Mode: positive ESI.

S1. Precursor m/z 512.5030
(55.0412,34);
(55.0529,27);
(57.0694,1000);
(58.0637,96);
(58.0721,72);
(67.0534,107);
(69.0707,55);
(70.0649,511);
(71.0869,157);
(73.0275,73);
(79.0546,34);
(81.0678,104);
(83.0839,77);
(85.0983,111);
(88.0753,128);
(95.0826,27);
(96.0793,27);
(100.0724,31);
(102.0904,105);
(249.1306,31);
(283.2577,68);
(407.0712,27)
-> Formula candidates: C32H66NO3+, score 0.68. Under C32H66NO3+: fragment formulas: 102.0904 C5H12NO+, 88.0753 C4H10NO+, 83.0839 C6H11+, 73.0275 C3H5O2+, 71.0869 C5H11+, 70.0649 C4H8N+, 69.0707 C5H9+, 67.0534 C5H7+, 58.0637 C3H8N+, 57.0694 C4H9+. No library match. Observed at 3.1 min.

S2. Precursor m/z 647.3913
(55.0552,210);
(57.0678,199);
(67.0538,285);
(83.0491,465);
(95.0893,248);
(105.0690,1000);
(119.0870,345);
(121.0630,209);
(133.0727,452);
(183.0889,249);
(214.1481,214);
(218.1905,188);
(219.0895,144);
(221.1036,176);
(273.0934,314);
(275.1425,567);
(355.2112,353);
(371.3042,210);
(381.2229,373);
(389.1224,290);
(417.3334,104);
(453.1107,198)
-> By mass alone: 55.0552 C4H7+. No confident formula. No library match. Observed at 3.1 min.

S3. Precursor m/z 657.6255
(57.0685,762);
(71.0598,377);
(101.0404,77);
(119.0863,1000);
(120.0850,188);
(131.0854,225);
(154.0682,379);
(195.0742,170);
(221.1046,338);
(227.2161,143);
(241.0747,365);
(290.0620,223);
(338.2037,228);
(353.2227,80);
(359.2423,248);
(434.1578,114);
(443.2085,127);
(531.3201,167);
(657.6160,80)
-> By mass alone: 131.0854 C10H11+, 71.0598 C3H7N2+, 57.0685 C4H9+. No confident formula. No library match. Observed at 3.1 min.

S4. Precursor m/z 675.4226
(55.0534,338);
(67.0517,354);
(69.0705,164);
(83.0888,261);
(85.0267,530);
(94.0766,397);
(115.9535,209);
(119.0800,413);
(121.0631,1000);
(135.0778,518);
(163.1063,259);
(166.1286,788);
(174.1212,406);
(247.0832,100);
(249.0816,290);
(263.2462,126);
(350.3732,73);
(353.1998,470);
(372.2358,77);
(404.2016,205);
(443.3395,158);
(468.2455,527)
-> By mass alone: 119.0800 C4H11N2O2+, 69.0705 C5H9+, 55.0534 C4H7+. No confident formula. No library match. Observed at 3.2 min.

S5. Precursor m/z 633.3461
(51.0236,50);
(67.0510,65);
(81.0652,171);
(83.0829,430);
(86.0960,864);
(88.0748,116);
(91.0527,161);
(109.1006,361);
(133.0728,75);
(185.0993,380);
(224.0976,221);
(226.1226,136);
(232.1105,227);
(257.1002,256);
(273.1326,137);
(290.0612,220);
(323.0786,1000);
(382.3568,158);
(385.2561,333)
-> By mass alone: 88.0748 C4H10NO+, 86.0960 C5H12N+. Commonly read as 86.0960 (leucine or isoleucine immonium), though other structures fit. No confident formula. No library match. Observed at 3.2 min.

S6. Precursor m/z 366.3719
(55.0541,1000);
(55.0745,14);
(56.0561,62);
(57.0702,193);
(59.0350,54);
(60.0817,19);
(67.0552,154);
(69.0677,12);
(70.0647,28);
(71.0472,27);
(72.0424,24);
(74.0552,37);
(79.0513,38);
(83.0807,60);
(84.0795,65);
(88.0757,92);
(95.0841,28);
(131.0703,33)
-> Formula candidates: C24H48NO+, score 0.88. The first would be C24H47NO as [M+H]+. Under C24H48NO+: peaks explained: 88.0757 C4H10NO+, 84.0795 C5H10N+, 67.0552 C5H7+, 57.0702 C4H9+, 55.0541 C4H7+. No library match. Observed at 3.3 min.

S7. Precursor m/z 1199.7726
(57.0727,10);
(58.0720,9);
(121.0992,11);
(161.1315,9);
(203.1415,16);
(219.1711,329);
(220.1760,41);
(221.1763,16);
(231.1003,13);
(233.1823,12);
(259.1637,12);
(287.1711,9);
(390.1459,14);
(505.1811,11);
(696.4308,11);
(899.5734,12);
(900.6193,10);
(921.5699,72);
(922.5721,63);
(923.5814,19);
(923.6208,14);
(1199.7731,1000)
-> [M+Na]+ of C73H108O12, probably Antioxidant 1010, CC(C)(C)c1cc(CCC(=O)OCC(COC(=O)CCc2cc(C(C)(C)C)c(O)c(C(C)(C)C)c2)(COC(=O)CCc2cc(C(C)(C)C)c(O)c(C(C)(C)C)c2)COC(=O)CCc2cc(C(C)(C)C)c(O)c(C(C)(C)C)c2)cc(C(C)(C)C)c1O. Estimated probability 0.89. Observed at 3.3 min.
Peak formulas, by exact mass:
- 219.1711: C13H24NaO+
- 1199.7731: precursor
Chance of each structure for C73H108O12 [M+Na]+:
- Antioxidant 1010, CC(C)(C)c1cc(CCC(=O)OCC(COC(=O)CCc2cc(C(C)(C)C)c(O)c(C(C)(C)C)c2)(COC(=O)CCc2cc(C(C)(C)C)c(O)c(C(C)(C)C)c2)COC(=O)CCc2cc(C(C)(C)C)c(O)c(C(C)(C)C)c2)cc(C(C)(C)C)c1O: 0.89
- something else: 0.11

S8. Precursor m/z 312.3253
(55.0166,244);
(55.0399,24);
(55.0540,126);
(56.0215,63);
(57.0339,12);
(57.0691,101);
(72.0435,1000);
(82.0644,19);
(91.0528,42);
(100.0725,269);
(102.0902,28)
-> Likely formula C20H41NO ([M+H]+, ion C20H42NO+). Class: Fatty Acyls. Estimated probability 0.88. Observed at 3.4 min.
Peak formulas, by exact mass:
- 55.0166: C3H3O+
- 55.0540: C4H7+
- 57.0691: C4H9+
- 72.0435: C3H6NO+

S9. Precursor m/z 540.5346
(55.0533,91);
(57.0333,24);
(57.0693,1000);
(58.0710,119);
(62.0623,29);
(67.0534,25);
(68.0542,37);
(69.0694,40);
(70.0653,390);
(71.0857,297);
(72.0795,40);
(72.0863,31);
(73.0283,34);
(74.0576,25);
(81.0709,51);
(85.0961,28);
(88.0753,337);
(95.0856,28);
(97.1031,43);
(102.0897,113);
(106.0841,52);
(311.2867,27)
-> Formula candidates: C34H70NO3+, score 0.73. The first would be C34H69NO3 as [M+H]+. Under C34H70NO3+: fragments: 102.0897 C5H12NO+, 88.0753 C4H10NO+, 81.0709 C6H9+, 72.0795 C4H10N+, 71.0857 C5H11+, 70.0653 C4H8N+, 69.0694 C5H9+, 57.0693 C4H9+, 55.0533 C4H7+. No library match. Observed at 3.4 min.

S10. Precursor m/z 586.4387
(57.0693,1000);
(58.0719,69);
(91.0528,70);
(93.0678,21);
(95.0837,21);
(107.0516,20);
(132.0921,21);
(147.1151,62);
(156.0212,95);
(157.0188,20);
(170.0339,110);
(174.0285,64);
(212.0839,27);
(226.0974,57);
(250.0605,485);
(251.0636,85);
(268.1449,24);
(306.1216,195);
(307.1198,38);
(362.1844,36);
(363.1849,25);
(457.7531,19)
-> Ion formula probably C36H61NO3P+. Class: Benzene and substituted derivatives. Estimated probability 0.54. Observed at 3.5 min.
Peak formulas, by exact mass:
- 57.0693: C4H9+
- 91.0528: C7H7+
- 147.1151: C11H15+
- 250.0605: C12H13NO3P+
- 306.1216: C16H21NO3P+

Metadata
Organism or sample type: Antarctic bacteria
Instrument: Agilent QTOF
Run details: medium: ISP4; treatment: sodium nitroprusside (SNP)
Study: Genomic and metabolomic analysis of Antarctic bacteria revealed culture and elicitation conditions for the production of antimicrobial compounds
Tags: Metabolome, Antarctic, Bacteria
